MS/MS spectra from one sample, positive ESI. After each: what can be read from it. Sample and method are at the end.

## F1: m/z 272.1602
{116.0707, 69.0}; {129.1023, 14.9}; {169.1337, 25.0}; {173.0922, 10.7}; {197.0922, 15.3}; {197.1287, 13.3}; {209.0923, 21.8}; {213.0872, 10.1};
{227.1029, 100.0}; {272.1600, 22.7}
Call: Precursor loses C2H7N to 227.1029, C3H9N to 213.0872, C2H5NO2 to 197.1287. Tentative formulas, best first: C12H22N3O4+ (score 0.87, explains 89%). Top candidate: [M+H]+ of C12H21N3O4. If C12H22N3O4+: assigned ions: 227.1029 C10H15N2O4+, 213.0872 C9H13N2O4+, 209.0923 C10H13N2O3+, 197.1287 C10H17N2O2+, 197.0922 C9H13N2O3+, 173.0922 C7H13N2O3+, 169.1337 C9H17N2O+, 129.1023 C6H13N2O+, 116.0707 C5H10NO2+. Observed at 36 s.

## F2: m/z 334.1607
{102.0551, 54.7} = C4H8NO2+; {116.0708, 21.5} = C5H10NO2+; {131.0816, 53.4} = C5H11N2O2+; {191.1028, 100.0} = C7H15N2O4+; {201.1235, 20.5} = C9H17N2O3+; {203.0665, 29.9} = C7H11N2O5+; {221.0925, 51.2} = C11H13N2O3+; {247.1292, 48.7} = C10H19N2O5+ (C3H5NO2 lost);
{274.1401, 38.5} = C11H20N3O5+ (C2H4O2 lost); {317.1136, 22.1}
Call: Likely formula C13H23N3O7 ([M+H]+, ion C13H24N3O7+). Observed at 63 s.

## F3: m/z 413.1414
{110.0713, 6.8} = C5H8N3+; {116.0707, 17.0} = C5H10NO2+; {120.0657, 21.6} = C4H10NO3+ (*NC(C(=O)O)C(C)O); {129.1024, 7.4} = C6H13N2O+; {136.0619, 56.2} = C5H6N5+ protonated adenine; {162.0412, 67.0} = C6H4N5O+; {215.1392, 6.1}; {229.1546, 7.1};
{281.0996, 100.0} = C10H13N6O4+ (*n1cnc2c(NC(=O)NC(C(=O)O)C(C)O)ncnc21); {394.2282, 12.4}
Call: [M+H]+ of C15H20N6O8, probably N6-Threonylcarbamoyladenosine, CC(O)C(NC(=O)Nc1ncnc2c1ncn2C1OC(CO)C(O)C1O)C(=O)O. Class: Purine nucleosides. Observed at 110 s.
Chance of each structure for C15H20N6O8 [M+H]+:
N6-Threonylcarbamoyladenosine, CC(O)C(NC(=O)Nc1ncnc2c1ncn2C1OC(CO)C(O)C1O)C(=O)O 0.71
none of these 0.29

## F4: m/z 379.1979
{116.0707, 18.5} = C5H10NO2+; {120.0809, 62.8} = C8H10N+; {129.1023, 23.3} = C6H13N2O+; {136.0758, 12.1} = C8H10NO+; {157.0974, 33.0} = C7H13N2O2+; {175.1079, 71.1} = C7H15N2O3+; {177.1024, 19.6} = C10H13N2O+; {205.0974, 100.0} = C11H13N2O2+;
{259.1443, 17.3} = C15H19N2O2+; {265.1183, 12.9} = C13H17N2O4+
Call: Likely formula C18H26N4O5 ([M+H]+, ion C18H27N4O5+). Observed at 124 s.

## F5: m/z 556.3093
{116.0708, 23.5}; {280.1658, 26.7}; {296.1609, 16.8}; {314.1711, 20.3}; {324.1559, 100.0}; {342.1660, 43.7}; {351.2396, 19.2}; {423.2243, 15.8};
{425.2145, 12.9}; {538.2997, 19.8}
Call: Precursor loses H2O to 538.2997. Fragments with one fitting formula: 116.0708 C5H10NO2+. Observed at 173 s.

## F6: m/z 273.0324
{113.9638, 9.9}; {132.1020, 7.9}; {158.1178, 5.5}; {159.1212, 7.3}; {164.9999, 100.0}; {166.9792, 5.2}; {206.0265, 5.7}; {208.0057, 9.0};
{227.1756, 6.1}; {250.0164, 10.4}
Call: Probably not a sample metabolite as such: iron adduct ion, FeC12H13N2O2+. Observed at 184 s.

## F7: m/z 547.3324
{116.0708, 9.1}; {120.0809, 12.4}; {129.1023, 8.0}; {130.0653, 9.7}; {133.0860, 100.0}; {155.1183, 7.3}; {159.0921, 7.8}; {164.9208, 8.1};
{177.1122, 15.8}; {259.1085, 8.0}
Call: Fragments with one fitting formula: 159.0921 C10H11N2+, 155.1183 C8H15N2O+, 133.0860 C6H13O3+, 130.0653 C9H8N+, 129.1023 C6H13N2O+, 120.0809 C8H10N+, 116.0708 C5H10NO2+. Observed at 196 s.

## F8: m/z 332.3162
{101.0598, 0.9} = C5H9O2+; {122.0813, 3.8} = C4H12NO3+; {123.0805, 1.2} = C8H11O+; {149.0599, 11.3}; {150.0634, 1.1}; {169.0862, 1.4}; {284.2952, 10.9} = C18H38NO+ (CH4O2 lost); {285.2980, 1.0};
{314.3057, 1.1} = C19H40NO2+ (H2O lost); {332.3163, 100.0} = C19H42NO3+ precursor
Call: Best ion formula, uncertain: C19H42NO3+. Observed at 414 s.

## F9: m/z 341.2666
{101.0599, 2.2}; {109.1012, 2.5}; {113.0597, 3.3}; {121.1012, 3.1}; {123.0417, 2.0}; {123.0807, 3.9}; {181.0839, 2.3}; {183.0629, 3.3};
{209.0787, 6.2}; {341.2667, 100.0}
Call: Fragments with one fitting formula: 123.0807 C8H11O+, 121.1012 C9H13+, 113.0597 C6H9O2+, 109.1012 C8H13+, 101.0599 C5H9O2+. Observed at 472 s.

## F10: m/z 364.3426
{101.0599, 4.6} = C5H9O2+; {113.0598, 4.1} = C6H9O2+; {123.0806, 5.6} = C8H11O+; {133.0861, 12.7}; {151.0968, 100.0} = C6H15O4+; {152.1001, 4.1}; {193.0836, 4.2}; {323.1469, 8.8}
Call: Best ion formula, uncertain: C20H46NO4+. This spectrum alone may not be enough to confirm it. Observed at 500 s.
Chance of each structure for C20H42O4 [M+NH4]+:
1-[2-[2-(2-methoxyethoxy)ethoxy]ethoxy]tridecane, CCCCCCCCCCCCCOCCOCCOCCOC 0.35
none of these 0.65

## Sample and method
Organism or sample type: Mitsuaria sp. BK041
Mass spectrometer: Q Exactive
Preparation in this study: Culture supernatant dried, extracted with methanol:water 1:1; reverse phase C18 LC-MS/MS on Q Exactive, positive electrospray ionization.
Sample metadata: extract: methanol-water (1:1); method: C18 reverse phase, positive mode, Q Exactive; strain: Mitsuaria sp. BK041; medium: R2A; material: culture supernatant
Dataset: Populus trees 153 microbial isolates
